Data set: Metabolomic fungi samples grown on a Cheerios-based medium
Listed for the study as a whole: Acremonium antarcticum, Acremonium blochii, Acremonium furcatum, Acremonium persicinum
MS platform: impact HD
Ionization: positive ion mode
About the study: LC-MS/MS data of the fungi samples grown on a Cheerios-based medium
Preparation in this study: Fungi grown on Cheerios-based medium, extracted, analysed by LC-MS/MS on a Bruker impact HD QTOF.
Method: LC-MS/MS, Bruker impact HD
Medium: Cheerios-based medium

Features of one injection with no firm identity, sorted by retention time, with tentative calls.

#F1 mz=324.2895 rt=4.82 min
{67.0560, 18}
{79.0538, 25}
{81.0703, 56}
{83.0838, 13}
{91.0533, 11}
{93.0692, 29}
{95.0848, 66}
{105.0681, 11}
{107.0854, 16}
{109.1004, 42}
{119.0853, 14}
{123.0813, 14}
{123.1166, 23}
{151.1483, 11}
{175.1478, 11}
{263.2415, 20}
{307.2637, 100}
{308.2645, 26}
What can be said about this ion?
Composition C20H38NO2+; not identified further. Estimated probability 1.00.
Peak formulas, by exact mass: 79.0538 C6H7+; 81.0703 C6H9+; 91.0533 C7H7+; 93.0692 C7H9+; 95.0848 C7H11+; 107.0854 C8H11+; 109.1004 C8H13+; 119.0853 C9H11+; 123.1166 C9H15+; 151.1483 C11H19+; 175.1478 C13H19+

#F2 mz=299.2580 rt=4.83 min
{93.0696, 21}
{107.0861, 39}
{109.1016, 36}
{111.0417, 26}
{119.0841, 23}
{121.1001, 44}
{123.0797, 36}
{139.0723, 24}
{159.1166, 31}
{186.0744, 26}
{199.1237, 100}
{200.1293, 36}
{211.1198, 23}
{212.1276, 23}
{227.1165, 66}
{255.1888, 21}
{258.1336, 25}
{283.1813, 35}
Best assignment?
Ion formula probably C18H35O3+. Much of the strong signal is not assigned to this ion.

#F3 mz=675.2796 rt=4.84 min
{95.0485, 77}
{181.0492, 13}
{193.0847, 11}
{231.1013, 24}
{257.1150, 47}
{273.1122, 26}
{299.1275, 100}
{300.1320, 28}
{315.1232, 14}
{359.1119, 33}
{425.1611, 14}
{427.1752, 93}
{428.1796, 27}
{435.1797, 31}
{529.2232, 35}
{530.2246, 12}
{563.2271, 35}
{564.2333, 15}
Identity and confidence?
C38H43O11+; most likely C38H42O11 as [M+H]+. No structure assigned. Estimated probability 0.74.
Peak formulas, by exact mass: 95.0485 C6H7O+; 181.0492 C9H9O4+; 193.0847 C11H13O3+; 231.1013 C14H15O3+; 257.1150 C16H17O3+; 273.1122 C16H17O4+; 299.1275 C18H19O4+; 359.1119 C19H19O7+; 427.1752 C24H27O7+; 435.1797 C26H27O6+; 563.2271 C32H35O9+

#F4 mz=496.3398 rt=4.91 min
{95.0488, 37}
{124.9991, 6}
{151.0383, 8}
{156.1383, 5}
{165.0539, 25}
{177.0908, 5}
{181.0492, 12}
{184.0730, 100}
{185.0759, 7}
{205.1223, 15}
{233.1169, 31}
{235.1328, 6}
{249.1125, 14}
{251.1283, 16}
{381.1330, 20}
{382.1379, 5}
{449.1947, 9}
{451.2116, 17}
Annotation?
Ion formula probably C24H51NO7P+. Estimated probability 0.85.
Peak formulas, by exact mass: 95.0488 C6H7O+; 124.9991 C2H6O4P+; 151.0383 C8H7O3+; 156.1383 C9H18NO+; 165.0539 C9H9O3+; 177.0908 C11H13O2+; 181.0492 C9H9O4+; 184.0730 C5H15NO4P+; 205.1223 C13H17O2+; 233.1169 C14H17O3+; 235.1328 C14H19O3+

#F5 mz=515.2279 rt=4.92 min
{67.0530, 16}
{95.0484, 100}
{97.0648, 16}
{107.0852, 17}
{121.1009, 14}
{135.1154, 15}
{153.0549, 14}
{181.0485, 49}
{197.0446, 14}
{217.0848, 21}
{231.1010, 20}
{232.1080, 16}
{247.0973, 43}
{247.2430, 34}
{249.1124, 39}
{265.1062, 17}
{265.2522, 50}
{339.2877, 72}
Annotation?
Ion formula probably C28H35O9+. Estimated probability 0.78.
Peak formulas, by exact mass: 67.0530 C5H7+; 95.0484 C6H7O+; 97.0648 C6H9O+; 107.0852 C8H11+; 121.1009 C9H13+; 135.1154 C10H15+; 153.0549 C8H9O3+; 181.0485 C9H9O4+; 197.0446 C9H9O5+; 217.0848 C13H13O3+; 231.1010 C14H15O3+; 232.1080 C14H16O3+•; 265.1062 C14H17O5+

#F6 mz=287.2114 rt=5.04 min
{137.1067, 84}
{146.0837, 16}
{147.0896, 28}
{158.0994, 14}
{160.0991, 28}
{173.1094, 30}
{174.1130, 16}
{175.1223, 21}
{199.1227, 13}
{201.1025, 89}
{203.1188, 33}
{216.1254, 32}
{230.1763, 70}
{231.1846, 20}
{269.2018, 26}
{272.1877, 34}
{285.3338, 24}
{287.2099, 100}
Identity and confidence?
C18H27N2O+; most likely C18H26N2O as [M+H]+. No structure assigned. Estimated probability 0.76.
Peak formulas, by exact mass: 137.1067 C8H13N2+; 146.0837 C9H10N2+•; 160.0991 C10H12N2+•; 175.1223 C11H15N2+; 199.1227 C13H15N2+; 216.1254 C13H16N2O+•; 230.1763 C15H22N2+•; 231.1846 C15H23N2+; 272.1877 C17H24N2O+•; 287.2099 C18H27N2O+ (precursor)

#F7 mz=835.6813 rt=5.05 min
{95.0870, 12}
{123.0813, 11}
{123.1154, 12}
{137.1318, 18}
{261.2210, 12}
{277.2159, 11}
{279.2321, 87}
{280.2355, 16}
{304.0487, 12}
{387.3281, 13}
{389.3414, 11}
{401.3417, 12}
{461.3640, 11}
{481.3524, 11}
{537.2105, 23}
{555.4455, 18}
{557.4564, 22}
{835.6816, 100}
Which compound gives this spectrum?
Small ions: 137.1318 C10H17+. Formula: undetermined. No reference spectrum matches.

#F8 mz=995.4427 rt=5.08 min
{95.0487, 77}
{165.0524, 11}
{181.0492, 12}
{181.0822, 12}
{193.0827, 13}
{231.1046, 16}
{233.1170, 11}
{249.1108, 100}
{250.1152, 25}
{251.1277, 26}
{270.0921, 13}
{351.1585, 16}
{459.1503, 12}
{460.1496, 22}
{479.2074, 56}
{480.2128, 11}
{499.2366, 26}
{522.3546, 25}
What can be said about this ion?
Small ions: 95.0487 C6H7O+. Formula: undetermined. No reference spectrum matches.

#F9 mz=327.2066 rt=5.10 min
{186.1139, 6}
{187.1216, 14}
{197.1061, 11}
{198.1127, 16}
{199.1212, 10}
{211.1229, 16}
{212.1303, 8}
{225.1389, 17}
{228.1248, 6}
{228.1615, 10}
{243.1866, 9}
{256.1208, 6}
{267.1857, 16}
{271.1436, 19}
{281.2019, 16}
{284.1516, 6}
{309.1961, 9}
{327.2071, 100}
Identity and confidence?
C20H27N2O2+; most likely C20H26N2O2 as [M+H]+. No structure assigned. Estimated probability 0.87.
Peak formulas, by exact mass: 186.1139 C12H14N2+•; 187.1216 C12H15N2+; 197.1061 C13H13N2+; 199.1212 C13H15N2+; 211.1229 C14H15N2+; 212.1303 C14H16N2+•; 228.1248 C14H16N2O+•; 228.1615 C15H20N2+•; 267.1857 C18H23N2+; 271.1436 C16H19N2O2+; 284.1516 C17H20N2O2+•; 309.1961 C20H25N2O+; 327.2071 C20H27N2O2+ (precursor)

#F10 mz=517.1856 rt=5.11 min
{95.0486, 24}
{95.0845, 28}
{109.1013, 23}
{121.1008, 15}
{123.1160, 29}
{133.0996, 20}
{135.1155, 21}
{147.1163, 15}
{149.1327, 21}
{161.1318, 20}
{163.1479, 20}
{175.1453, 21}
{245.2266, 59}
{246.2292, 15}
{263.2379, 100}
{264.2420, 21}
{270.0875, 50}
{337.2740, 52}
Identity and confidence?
Small ions: 163.1479 C12H19+, 161.1318 C12H17+, 147.1163 C11H15+, 135.1155 C10H15+, 123.1160 C9H15+, 121.1008 C9H13+, 109.1013 C8H13+, 95.0845 C7H11+. Formula: undetermined. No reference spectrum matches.

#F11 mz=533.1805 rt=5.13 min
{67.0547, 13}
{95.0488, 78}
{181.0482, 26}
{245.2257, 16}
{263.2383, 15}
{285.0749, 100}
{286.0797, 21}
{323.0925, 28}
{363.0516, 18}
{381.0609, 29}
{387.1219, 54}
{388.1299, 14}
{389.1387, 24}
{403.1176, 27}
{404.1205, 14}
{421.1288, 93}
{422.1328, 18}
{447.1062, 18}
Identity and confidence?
Losses from the precursor: C6H10O4 to 387.1219. Small ions: 95.0488 C6H7O+, 67.0547 C5H7+. Formula: undetermined. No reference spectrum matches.

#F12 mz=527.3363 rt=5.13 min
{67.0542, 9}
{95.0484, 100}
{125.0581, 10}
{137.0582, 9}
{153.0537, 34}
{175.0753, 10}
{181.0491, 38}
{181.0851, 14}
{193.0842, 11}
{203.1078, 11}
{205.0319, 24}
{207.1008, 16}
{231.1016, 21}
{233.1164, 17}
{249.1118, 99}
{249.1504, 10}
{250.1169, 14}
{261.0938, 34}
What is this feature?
Ion formula probably C32H47O6+. Estimated probability 0.80.
Peak formulas, by exact mass: 67.0542 C5H7+; 95.0484 C6H7O+; 153.0537 C8H9O3+; 175.0753 C11H11O2+; 181.0491 C9H9O4+; 181.0851 C10H13O3+; 193.0842 C11H13O3+; 207.1008 C12H15O3+; 231.1016 C14H15O3+; 233.1164 C14H17O3+; 249.1118 C14H17O4+

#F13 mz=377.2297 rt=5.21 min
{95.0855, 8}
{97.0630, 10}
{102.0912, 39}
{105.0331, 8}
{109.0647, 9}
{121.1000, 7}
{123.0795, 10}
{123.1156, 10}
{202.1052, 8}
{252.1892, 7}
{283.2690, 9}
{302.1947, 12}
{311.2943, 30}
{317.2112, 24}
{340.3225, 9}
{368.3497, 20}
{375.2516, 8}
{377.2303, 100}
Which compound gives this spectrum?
Small ions: 123.1156 C9H15+, 121.1000 C9H13+, 109.0647 C7H9O+, 102.0912 C5H12NO+, 95.0855 C7H11+. Formula: undetermined. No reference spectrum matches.

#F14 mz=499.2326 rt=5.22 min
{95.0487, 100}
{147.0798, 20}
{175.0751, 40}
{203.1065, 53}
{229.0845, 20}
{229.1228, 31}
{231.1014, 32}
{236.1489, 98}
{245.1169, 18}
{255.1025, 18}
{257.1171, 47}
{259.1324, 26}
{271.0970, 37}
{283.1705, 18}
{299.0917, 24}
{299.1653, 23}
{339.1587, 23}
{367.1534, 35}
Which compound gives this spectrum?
C28H35O8+; most likely C28H34O8 as [M+H]+. No structure assigned. Estimated probability 0.77.
Chance of each structure for C28H34O8 [M+H]+: 0.14 CC=CC=CC(=O)C1C(=O)C2(C)C(=O)C(C)(O)C1C(C1(C)OC(=O)C(C)C1=O)C2C(=O)CCC=CC; 0.86 other
Peak formulas, by exact mass: 95.0487 C6H7O+; 147.0798 C10H11O+; 175.0751 C11H11O2+; 203.1065 C13H15O2+; 229.0845 C14H13O3+; 231.1014 C14H15O3+; 245.1169 C15H17O3+; 257.1171 C16H17O3+; 259.1324 C16H19O3+; 339.1587 C21H23O4+; 367.1534 C22H23O5+

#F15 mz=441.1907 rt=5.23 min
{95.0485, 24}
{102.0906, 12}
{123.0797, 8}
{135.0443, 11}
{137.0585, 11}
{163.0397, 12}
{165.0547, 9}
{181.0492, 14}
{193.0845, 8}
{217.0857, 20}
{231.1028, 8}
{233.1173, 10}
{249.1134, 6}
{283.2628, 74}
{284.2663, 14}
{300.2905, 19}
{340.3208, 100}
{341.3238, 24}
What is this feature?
Ion formula probably C25H29O7+. Much of the strong signal is not assigned to this ion.

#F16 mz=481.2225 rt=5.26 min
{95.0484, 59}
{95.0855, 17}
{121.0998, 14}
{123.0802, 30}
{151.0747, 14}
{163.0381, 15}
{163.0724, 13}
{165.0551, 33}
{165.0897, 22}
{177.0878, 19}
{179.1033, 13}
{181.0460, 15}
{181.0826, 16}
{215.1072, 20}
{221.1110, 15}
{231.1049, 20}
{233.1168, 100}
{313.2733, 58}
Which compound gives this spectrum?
Ion formula probably C28H33O7+. This ion alone may not settle the call.

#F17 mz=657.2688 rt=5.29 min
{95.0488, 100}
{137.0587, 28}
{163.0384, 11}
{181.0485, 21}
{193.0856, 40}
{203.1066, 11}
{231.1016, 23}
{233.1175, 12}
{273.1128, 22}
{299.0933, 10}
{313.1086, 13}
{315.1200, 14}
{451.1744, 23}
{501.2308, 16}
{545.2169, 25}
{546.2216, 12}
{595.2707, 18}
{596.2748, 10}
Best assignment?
Small ions: 95.0488 C6H7O+. Formula: undetermined. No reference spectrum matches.

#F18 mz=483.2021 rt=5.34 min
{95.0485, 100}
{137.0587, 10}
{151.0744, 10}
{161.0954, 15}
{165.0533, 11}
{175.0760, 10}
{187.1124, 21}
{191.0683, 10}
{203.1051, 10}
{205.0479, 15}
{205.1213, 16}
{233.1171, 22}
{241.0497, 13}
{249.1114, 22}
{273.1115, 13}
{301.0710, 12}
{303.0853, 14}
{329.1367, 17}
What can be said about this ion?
Formula: undetermined. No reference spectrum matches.

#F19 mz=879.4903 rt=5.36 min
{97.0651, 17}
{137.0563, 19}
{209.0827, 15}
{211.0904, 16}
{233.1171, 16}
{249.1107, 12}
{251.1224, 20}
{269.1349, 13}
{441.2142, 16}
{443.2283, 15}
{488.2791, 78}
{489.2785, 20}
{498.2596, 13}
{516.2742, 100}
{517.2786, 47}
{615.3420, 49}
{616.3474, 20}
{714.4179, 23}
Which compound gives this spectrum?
Small ions: 97.0651 C6H9O+. Formula: undetermined. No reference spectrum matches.

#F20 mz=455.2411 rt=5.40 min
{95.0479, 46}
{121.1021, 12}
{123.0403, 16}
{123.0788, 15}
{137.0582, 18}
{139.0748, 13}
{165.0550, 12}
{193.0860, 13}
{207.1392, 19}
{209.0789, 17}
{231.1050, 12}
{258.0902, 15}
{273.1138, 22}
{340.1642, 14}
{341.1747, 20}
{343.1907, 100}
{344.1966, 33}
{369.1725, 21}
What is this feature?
Ion formula probably C27H35O6+. This scan alone may not settle the call. Estimated probability 0.72.
Peak formulas, by exact mass: 95.0479 C6H7O+; 139.0748 C8H11O2+; 193.0860 C11H13O3+; 209.0789 C11H13O4+; 340.1642 C21H24O4+•; 341.1747 C21H25O4+; 343.1907 C21H27O4+

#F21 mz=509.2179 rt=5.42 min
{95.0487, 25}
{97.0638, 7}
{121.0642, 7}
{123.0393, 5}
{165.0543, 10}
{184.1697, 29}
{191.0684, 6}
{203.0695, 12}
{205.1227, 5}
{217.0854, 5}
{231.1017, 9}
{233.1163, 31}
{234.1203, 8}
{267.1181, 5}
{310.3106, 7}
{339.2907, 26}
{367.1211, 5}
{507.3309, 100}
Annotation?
Small ions: 121.0642 C8H9O+, 95.0487 C6H7O+. Formula: undetermined. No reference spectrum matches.

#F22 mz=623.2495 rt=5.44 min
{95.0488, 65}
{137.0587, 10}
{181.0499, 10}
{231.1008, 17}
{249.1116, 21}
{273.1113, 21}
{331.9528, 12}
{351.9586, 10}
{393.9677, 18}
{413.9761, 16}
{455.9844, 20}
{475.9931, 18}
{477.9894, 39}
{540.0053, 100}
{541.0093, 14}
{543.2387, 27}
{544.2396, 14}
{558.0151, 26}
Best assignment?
Small ions: 95.0488 C6H7O+. Formula: undetermined. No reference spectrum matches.

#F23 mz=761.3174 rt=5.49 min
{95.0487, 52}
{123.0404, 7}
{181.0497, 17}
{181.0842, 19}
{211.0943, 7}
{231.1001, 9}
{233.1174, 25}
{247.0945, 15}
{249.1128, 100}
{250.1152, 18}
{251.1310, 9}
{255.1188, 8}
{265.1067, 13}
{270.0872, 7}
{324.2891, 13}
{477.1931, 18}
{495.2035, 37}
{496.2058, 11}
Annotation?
Ion formula probably C42H49O13+. This scan alone may not settle the call. Estimated probability 0.83.
Peak formulas, by exact mass: 95.0487 C6H7O+; 181.0497 C9H9O4+; 181.0842 C10H13O3+; 231.1001 C14H15O3+; 233.1174 C14H17O3+; 247.0945 C14H15O4+; 265.1067 C14H17O5+; 477.1931 C21H33O12+; 495.2035 C21H35O13+

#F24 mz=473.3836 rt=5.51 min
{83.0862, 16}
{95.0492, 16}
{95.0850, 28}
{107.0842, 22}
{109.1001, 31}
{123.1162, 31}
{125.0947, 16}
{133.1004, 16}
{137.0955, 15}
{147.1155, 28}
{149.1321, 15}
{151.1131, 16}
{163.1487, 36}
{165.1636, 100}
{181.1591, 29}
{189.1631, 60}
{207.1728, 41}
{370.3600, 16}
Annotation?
Ranked ion formulas (unconfirmed): C27H53O6+ 0.59. If right, neutral C27H52O6, [M+H]+. Assuming C27H53O6+: peaks explained: 207.1728 C14H23O+, 189.1631 C14H21+, 165.1636 C12H21+, 149.1321 C11H17+, 147.1155 C11H15+, 137.0955 C9H13O+, 133.1004 C10H13+, 125.0947 C8H13O+, 123.1162 C9H15+, 109.1001 C8H13+, 107.0842 C8H11+, 95.0850 C7H11+, 95.0492 C6H7O+. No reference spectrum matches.

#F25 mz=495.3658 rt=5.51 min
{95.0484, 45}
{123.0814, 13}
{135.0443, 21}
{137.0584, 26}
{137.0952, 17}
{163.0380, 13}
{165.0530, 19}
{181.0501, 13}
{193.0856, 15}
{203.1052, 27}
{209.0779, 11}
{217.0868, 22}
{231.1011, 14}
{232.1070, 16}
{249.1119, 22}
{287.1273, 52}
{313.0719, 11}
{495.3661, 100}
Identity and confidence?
Formula: undetermined. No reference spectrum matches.
